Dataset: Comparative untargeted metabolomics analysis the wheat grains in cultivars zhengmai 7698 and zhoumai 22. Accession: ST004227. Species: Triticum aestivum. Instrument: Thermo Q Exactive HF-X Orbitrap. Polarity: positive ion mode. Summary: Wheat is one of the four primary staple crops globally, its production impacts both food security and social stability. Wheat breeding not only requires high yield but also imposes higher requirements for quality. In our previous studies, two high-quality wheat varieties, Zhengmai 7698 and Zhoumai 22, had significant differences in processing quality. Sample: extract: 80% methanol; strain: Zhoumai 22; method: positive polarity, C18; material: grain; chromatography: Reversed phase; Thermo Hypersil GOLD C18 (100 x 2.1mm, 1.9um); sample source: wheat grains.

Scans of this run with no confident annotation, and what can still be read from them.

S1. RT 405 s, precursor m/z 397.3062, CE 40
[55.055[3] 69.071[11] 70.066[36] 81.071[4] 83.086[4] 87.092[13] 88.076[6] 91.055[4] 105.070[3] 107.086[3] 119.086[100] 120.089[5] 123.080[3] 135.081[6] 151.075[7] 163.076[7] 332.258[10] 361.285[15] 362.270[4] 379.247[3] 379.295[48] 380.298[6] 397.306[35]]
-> Tentative composition C22H41N2O4+. This scan alone may not settle the call.
Assigned peaks: m/z 69.071 C5H9+; m/z 70.066 C4H8N+; m/z 87.092 C4H11N2+; m/z 88.076 C4H10NO+; m/z 91.055 C7H7+; m/z 119.086 C9H11+; m/z 135.081 C9H11O+; m/z 151.075 C9H11O2+; m/z 163.076 C10H11O2+; m/z 332.258 C21H34NO2+ (loss of CH7NO2); m/z 361.285 C22H37N2O2+ (loss of 2 H2O); m/z 362.270 C22H36NO3+ (loss of H2O + NH3); m/z 379.295 C22H39N2O3+ (loss of H2O); m/z 397.306 precursor

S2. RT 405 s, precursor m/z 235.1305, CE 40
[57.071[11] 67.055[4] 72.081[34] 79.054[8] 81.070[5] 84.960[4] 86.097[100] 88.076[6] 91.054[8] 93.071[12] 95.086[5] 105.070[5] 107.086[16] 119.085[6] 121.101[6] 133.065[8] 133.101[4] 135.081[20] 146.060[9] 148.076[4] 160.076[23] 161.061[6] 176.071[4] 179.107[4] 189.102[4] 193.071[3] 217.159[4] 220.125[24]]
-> Small ions: 121.101 C9H13+, 107.086 C8H11+, 95.086 C7H11+, 93.071 C7H9+, 88.076 C4H10NO+, 86.097 C5H12N+, 79.054 C6H7+, 72.081 C4H10N+, 57.071 C4H9+.

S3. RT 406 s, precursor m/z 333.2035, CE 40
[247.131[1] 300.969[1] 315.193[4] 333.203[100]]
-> Tentative composition C18H30NaO4+.
Assigned peaks: m/z 247.131 C13H20NaO3+ (loss of C5H10O); m/z 315.193 C18H28NaO3+ (loss of H2O); m/z 333.203 precursor

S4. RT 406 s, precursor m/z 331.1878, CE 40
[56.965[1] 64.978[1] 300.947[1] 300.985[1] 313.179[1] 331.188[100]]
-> Tentative composition C18H28NaO4+. This scan alone may not settle the call.

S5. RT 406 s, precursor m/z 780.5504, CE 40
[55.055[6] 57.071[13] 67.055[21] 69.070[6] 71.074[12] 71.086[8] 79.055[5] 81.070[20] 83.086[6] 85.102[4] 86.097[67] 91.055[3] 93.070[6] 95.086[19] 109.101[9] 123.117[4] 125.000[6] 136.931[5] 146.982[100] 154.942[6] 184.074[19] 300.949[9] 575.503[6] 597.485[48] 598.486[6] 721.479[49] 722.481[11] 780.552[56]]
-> Likely formula C42H80NO8P ([M+Na]+, ion C42H80NNaO8P+).
Assigned peaks: m/z 55.055 C4H7+; m/z 57.071 C4H9+; m/z 67.055 C5H7+; m/z 69.070 C5H9+; m/z 71.086 C5H11+; m/z 79.055 C6H7+; m/z 81.070 C6H9+; m/z 83.086 C6H11+; m/z 86.097 C5H12N+; m/z 93.070 C7H9+; m/z 95.086 C7H11+; m/z 109.101 C8H13+; m/z 146.982 C2H5NaO4P+; m/z 721.479 C39H71NaO8P+ (loss of C3H9N); m/z 780.552 precursor

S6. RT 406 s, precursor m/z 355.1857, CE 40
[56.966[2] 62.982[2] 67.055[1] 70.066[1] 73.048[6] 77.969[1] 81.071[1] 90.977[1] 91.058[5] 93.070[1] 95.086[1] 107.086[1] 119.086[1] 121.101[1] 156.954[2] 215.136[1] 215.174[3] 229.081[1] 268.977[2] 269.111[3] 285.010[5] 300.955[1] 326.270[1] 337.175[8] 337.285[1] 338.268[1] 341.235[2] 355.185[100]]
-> Probably not a sample metabolite as such: calcium adduct ion, CaC17H33NO2S+. This scan alone may not settle the call. The spectrum may be mixed.

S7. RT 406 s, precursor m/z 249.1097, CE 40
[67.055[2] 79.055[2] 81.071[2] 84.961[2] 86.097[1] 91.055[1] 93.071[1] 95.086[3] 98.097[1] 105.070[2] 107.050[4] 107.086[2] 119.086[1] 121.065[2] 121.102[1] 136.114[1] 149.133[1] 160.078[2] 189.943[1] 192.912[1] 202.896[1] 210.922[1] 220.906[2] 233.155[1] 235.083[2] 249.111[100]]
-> Small ions: 149.133 C11H17+, 121.102 C9H13+, 121.065 C8H9O+, 119.086 C9H11+, 107.086 C8H11+, 107.050 C7H7O+, 105.070 C8H9+, 95.086 C7H11+, 91.055 C7H7+, 81.071 C6H9+, 79.055 C6H7+, 67.055 C5H7+.

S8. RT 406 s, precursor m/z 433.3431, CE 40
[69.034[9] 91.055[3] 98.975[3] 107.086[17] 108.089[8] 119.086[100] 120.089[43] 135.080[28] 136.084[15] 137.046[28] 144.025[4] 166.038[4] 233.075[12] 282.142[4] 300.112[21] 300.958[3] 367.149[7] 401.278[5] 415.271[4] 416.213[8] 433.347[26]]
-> Tentative composition C29H46NaO+. Likely class: Steroids and steroid derivatives. Another ion of the same compound would help confirm this. The spectrum may be mixed.
Assigned peaks: m/z 69.034 C4H5O+; m/z 107.086 C8H11+; m/z 119.086 C9H11+; m/z 135.080 C9H11O+; m/z 433.347 precursor

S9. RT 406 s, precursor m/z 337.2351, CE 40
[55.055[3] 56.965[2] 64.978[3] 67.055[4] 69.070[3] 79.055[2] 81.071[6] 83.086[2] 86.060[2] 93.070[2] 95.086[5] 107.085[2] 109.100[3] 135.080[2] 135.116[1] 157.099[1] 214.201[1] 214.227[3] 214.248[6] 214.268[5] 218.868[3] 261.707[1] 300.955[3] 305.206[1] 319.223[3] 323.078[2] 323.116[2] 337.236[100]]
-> Ion formula C18H34NaO4+; adduct and structure open. This scan alone may not settle the call. The spectrum may be mixed.

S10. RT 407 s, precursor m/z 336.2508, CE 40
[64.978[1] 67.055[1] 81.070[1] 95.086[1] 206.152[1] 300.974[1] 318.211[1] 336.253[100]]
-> Tentative composition C18H35NNaO3+. This scan alone may not settle the call.

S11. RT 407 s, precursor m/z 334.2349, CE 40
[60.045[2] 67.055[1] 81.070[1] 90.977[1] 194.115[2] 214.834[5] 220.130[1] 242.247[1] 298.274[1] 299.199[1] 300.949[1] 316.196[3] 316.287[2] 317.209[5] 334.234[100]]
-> Losses from the precursor: NH3 to 317.209. Small ions: 81.070 C6H9+, 67.055 C5H7+, 60.045 C2H6NO+. The spectrum may be mixed.

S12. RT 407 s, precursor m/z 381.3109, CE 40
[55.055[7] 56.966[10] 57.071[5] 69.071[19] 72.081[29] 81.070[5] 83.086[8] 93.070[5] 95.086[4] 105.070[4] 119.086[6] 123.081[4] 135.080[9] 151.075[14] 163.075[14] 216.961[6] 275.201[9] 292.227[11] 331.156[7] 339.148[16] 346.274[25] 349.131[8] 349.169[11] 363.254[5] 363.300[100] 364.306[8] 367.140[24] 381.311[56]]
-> Tentative composition C22H41N2O3+. The spectrum may be mixed.
Assigned peaks: m/z 55.055 C4H7+; m/z 57.071 C4H9+; m/z 69.071 C5H9+; m/z 72.081 C4H10N+; m/z 81.070 C6H9+; m/z 83.086 C6H11+; m/z 93.070 C7H9+; m/z 95.086 C7H11+; m/z 105.070 C8H9+; m/z 119.086 C9H11+; m/z 135.080 C9H11O+; m/z 151.075 C9H11O2+; m/z 163.075 C10H11O2+; m/z 292.227 C18H30NO2+ (loss of C4H11NO); m/z 346.274 C22H36NO2+ (loss of H2O + NH3); m/z 363.300 C22H39N2O2+ (loss of H2O); m/z 381.311 precursor

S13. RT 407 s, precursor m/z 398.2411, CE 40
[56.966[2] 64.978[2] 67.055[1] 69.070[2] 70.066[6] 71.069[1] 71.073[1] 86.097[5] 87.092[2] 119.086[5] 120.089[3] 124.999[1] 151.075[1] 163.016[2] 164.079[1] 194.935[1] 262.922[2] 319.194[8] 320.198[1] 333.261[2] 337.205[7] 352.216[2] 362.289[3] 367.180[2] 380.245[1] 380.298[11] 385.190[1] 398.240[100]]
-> Ion formula C21H33N3NaO3+; adduct and structure open. Another ion of the same compound would help confirm this. The spectrum may be mixed.

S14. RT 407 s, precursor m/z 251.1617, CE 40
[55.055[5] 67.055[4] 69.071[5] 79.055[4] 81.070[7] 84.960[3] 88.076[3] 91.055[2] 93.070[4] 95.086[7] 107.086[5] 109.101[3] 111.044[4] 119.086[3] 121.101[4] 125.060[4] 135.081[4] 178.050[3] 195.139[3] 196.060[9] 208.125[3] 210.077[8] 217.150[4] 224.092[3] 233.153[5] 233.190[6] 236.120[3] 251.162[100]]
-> Small ions: 109.101 C8H13+, 95.086 C7H11+, 88.076 C4H10NO+, 81.070 C6H9+, 69.071 C5H9+, 67.055 C5H7+, 55.055 C4H7+.

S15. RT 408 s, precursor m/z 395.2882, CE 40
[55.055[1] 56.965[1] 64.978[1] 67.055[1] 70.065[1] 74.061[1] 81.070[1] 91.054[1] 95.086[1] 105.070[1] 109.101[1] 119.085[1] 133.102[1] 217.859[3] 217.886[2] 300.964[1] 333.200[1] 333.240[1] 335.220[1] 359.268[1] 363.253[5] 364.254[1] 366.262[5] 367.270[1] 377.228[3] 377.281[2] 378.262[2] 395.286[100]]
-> Losses from the precursor: NH3 to 378.262, 2 H2O to 359.268. Small ions: 133.102 C10H13+, 119.085 C9H11+, 109.101 C8H13+, 105.070 C8H9+, 95.086 C7H11+, 91.054 C7H7+, 81.070 C6H9+, 74.061 C3H8NO+, 70.065 C4H8N+, 67.055 C5H7+, 55.055 C4H7+.

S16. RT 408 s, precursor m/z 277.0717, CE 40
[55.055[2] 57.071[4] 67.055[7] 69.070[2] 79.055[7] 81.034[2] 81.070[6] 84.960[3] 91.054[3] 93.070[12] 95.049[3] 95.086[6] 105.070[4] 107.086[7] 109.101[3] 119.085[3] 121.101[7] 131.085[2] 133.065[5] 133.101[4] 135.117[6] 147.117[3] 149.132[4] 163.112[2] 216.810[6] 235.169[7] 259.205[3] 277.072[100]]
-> Tentative composition C14H13O6+. The call may need more than this one scan.

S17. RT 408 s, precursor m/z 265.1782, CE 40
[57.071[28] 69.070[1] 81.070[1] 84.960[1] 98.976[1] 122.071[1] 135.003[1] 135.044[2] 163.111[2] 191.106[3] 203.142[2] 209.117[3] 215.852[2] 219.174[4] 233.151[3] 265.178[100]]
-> Tentative composition C14H26NaO3+.
Assigned peaks: m/z 57.071 C4H9+; m/z 163.111 C11H15O+; m/z 233.151 C13H22NaO2+ (loss of CH4O); m/z 265.178 precursor

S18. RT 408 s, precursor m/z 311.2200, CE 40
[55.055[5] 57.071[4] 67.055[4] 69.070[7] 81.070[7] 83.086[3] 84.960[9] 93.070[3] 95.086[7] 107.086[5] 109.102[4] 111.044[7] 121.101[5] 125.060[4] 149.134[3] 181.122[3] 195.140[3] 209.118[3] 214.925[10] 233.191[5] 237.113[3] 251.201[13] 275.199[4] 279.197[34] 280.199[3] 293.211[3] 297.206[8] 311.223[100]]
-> Tentative composition C18H31O4+.
Assigned peaks: m/z 55.055 C4H7+; m/z 57.071 C4H9+; m/z 67.055 C5H7+; m/z 69.070 C5H9+; m/z 81.070 C6H9+; m/z 83.086 C6H11+; m/z 93.070 C7H9+; m/z 95.086 C7H11+; m/z 107.086 C8H11+; m/z 109.102 C8H13+; m/z 111.044 C6H7O2+; m/z 121.101 C9H13+; m/z 125.060 C7H9O2+; m/z 149.134 C11H17+; m/z 181.122 C11H17O2+; m/z 209.118 C12H17O3+; m/z 233.191 C16H25O+ (loss of C2H6O3); m/z 251.201 C16H27O2+ (loss of C2H4O2); m/z 279.197 C17H27O3+ (loss of CH4O); m/z 293.211 C18H29O3+ (loss of H2O); m/z 297.206 C17H29O4+ (loss of CH2); m/z 311.223 precursor

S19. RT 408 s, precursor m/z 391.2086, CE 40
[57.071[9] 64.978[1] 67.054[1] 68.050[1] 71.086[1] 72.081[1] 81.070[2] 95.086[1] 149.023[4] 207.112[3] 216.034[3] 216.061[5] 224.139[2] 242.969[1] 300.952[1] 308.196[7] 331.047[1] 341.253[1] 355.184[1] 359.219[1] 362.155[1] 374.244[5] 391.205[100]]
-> Small ions: 95.086 C7H11+, 81.070 C6H9+, 72.081 C4H10N+, 71.086 C5H11+, 68.050 C4H6N+, 67.054 C5H7+, 57.071 C4H9+.
